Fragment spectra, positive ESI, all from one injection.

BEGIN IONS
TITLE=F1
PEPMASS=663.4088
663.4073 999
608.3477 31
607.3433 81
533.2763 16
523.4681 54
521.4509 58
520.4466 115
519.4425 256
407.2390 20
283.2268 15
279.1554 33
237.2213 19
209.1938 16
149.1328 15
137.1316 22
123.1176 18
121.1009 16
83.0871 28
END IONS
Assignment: Best ion formula, uncertain: C35H60NaO10+. This scan alone may not settle the call. Retention 415 s.

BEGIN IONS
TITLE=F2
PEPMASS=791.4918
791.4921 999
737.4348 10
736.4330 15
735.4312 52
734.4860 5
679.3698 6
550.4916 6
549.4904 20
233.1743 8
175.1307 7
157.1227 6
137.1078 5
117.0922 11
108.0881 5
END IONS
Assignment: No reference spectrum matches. No confident formula. Losses from the precursor: C4H8 to 735.4312. Fragments with one fitting formula: 157.1227 C9H17O2+, 137.1078 C8H13N2+. Retention 430 s.

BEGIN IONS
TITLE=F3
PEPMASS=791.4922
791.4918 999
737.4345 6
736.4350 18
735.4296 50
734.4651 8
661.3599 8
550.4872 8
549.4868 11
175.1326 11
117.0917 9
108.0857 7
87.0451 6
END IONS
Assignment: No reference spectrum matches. No confident formula. Losses from the precursor: C4H8 to 735.4296. Fragments with one fitting formula: 117.0917 C6H13O2+. Retention 435 s.

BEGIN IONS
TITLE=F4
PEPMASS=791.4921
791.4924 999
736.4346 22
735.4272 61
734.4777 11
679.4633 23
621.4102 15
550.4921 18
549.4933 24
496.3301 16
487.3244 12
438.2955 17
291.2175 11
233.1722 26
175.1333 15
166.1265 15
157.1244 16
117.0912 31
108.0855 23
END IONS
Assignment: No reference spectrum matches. No confident formula. Losses from the precursor: C4H8 to 735.4272. Retention 437 s.

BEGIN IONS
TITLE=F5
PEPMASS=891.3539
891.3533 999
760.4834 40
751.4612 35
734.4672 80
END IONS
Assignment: Best ion formula, uncertain: C53H58NaO7P2+. This ion alone may not settle the call. Retention 440 s.

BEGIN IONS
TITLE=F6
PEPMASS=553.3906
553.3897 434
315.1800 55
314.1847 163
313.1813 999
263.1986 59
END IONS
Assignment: C30H58NaO5S+; most likely C30H58O5S as [M+Na]+. No structure assigned. Retention 452 s.
Peak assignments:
  553.3897 C30H58NaO5S+ precursor
  313.1813 C15H30NaO3S+
  263.1986 C15H28NaO2+
Ranked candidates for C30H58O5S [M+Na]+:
  Didodecyl 3,3'-sulphinylbispropionate, CCCCCCCCCCCCOC(=O)CC[S+]([O-])CCC(=O)OCCCCCCCCCCCC (37%)
  something else (63%)

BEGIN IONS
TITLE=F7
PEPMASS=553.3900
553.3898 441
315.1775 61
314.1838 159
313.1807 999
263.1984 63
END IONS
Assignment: C30H58NaO5S+; most likely C30H58O5S as [M+Na]+. No structure assigned. Retention 454 s.
Peak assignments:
  553.3898 C30H58NaO5S+ precursor
  313.1807 C15H30NaO3S+
  263.1984 C15H28NaO2+
Ranked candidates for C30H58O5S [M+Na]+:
  Didodecyl 3,3'-sulphinylbispropionate, CCCCCCCCCCCCOC(=O)CC[S+]([O-])CCC(=O)OCCCCCCCCCCCC (37%)
  something else (63%)

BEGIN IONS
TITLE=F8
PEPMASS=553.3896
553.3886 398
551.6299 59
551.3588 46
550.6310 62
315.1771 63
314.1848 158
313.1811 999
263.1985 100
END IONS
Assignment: C30H58NaO5S+; most likely C30H58O5S as [M+Na]+. No structure assigned. Retention 456 s.
Peak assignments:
  553.3886 C30H58NaO5S+ precursor
  313.1811 C15H30NaO3S+
  263.1985 C15H28NaO2+
Ranked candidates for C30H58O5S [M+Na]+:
  Didodecyl 3,3'-sulphinylbispropionate, CCCCCCCCCCCCOC(=O)CC[S+]([O-])CCC(=O)OCCCCCCCCCCCC (37%)
  something else (63%)

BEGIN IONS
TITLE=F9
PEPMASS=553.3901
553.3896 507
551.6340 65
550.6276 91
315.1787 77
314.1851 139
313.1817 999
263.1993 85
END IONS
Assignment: C30H58NaO5S+; most likely C30H58O5S as [M+Na]+. No structure assigned. Retention 457 s.
Peak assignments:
  553.3896 C30H58NaO5S+ precursor
  313.1817 C15H30NaO3S+
  263.1993 C15H28NaO2+
Ranked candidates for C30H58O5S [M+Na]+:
  Didodecyl 3,3'-sulphinylbispropionate, CCCCCCCCCCCCOC(=O)CC[S+]([O-])CCC(=O)OCCCCCCCCCCCC (37%)
  something else (63%)

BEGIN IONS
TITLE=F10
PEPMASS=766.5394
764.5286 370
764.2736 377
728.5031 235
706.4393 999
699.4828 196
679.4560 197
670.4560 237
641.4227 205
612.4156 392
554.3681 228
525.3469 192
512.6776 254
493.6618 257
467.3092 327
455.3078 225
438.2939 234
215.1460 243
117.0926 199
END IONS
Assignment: Best ion formula, uncertain: C43H77NO8P+. Retention 476 s.

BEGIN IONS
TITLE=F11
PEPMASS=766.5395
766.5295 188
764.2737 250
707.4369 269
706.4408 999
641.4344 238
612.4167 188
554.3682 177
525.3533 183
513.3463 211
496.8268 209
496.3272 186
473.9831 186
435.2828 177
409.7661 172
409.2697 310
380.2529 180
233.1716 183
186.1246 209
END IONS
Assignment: Best ion formula, uncertain: C43H77NO8P+. Retention 481 s.

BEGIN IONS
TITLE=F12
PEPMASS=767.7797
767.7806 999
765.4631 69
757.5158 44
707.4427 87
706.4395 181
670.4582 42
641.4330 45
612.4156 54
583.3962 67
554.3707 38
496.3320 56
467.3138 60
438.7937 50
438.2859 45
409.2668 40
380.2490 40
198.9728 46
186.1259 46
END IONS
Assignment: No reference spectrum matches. No confident formula. Retention 482 s.

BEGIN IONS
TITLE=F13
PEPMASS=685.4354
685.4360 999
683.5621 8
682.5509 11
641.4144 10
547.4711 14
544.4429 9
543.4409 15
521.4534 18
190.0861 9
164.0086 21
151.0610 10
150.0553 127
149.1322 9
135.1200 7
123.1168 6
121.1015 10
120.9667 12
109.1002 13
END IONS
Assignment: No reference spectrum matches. No confident formula. Fragments with one fitting formula: 149.1322 C11H17+, 123.1168 C9H15+, 121.1015 C9H13+. Retention 529 s.

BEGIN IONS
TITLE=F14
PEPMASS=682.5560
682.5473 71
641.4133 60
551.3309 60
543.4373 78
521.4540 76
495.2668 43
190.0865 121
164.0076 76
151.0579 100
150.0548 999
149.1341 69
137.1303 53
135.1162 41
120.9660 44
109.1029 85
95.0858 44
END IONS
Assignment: Tentatively CC(C)=CCCC(C)=CCCC(C)=CCCC(C)=CCCC(C)=CCCC(C)=CCCC(C)=CCCC(C)=CCc1cc(C(=O)O)ccc1N (C47H71NO2, [M+H]+). Class: Prenol lipids. Retention 531 s.
Peak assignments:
  190.0865 C11H12NO2+
  150.0548 C8H8NO2+
  135.1162 C10H15+
  95.0858 C7H11+
Ranked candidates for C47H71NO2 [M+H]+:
  CC(C)=CCCC(C)=CCCC(C)=CCCC(C)=CCCC(C)=CCCC(C)=CCCC(C)=CCCC(C)=CCc1cc(C(=O)O)ccc1N (65%)
  something else (35%)

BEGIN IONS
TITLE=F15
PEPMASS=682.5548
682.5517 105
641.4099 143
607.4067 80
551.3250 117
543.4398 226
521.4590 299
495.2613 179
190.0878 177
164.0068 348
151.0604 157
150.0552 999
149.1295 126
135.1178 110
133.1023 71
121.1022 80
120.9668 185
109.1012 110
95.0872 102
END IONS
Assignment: Tentatively CC(C)=CCCC(C)=CCCC(C)=CCCC(C)=CCCC(C)=CCCC(C)=CCCC(C)=CCCC(C)=CCc1cc(C(=O)O)ccc1N (C47H71NO2, [M+H]+). Retention 532 s.

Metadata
Organism or sample type: Escherichia coli
MS platform: impact HD
Preparation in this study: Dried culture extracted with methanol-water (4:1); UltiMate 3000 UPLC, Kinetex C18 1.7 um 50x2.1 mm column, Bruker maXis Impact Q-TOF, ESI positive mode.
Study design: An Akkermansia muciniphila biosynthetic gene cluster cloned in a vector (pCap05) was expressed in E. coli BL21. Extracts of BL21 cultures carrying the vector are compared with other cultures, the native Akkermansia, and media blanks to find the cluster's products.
Extract: methanol-water (4:1)
Project: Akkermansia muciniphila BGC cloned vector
Tags: Gut microbiome, Akkermansia muciniphila
MassIVE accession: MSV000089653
